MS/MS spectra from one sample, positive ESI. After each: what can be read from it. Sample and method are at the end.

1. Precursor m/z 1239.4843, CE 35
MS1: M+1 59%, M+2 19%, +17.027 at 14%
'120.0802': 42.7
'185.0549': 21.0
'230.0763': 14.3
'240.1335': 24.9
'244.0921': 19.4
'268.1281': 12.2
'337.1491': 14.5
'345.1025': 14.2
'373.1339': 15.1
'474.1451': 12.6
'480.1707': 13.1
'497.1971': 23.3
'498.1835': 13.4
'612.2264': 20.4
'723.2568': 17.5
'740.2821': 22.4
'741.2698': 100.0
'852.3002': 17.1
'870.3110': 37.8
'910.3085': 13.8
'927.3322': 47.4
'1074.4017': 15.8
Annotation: No annotation. tR 7.3 min.

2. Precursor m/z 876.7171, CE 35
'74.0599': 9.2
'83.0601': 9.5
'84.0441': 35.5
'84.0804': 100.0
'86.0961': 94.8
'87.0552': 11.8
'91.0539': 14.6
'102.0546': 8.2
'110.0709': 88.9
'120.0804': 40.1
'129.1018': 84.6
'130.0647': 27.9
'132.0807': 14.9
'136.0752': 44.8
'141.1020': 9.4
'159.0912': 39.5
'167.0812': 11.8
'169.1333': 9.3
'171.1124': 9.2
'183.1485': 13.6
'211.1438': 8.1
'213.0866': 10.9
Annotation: No annotation. tR 7.4 min.

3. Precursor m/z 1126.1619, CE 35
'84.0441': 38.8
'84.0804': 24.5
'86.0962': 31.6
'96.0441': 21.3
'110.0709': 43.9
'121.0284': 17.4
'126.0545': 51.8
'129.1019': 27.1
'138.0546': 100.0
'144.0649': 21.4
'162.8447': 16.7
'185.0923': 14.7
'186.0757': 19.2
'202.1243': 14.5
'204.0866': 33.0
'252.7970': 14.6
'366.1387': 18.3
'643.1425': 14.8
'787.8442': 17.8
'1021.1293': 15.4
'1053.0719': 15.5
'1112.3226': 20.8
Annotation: No confident match or formula. tR 7.4 min.

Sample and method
Source: Homo sapiens
MS platform: Thermo Orbitrap Fusion Lumos Tribrid
Clinical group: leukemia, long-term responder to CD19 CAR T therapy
Treatment: CD19 CAR T cell therapy
Material: bone marrow serum
Time: day 28 after CAR T infusion
Method: reversed-phase positive
Sample: outcome: Long-term responders
Title: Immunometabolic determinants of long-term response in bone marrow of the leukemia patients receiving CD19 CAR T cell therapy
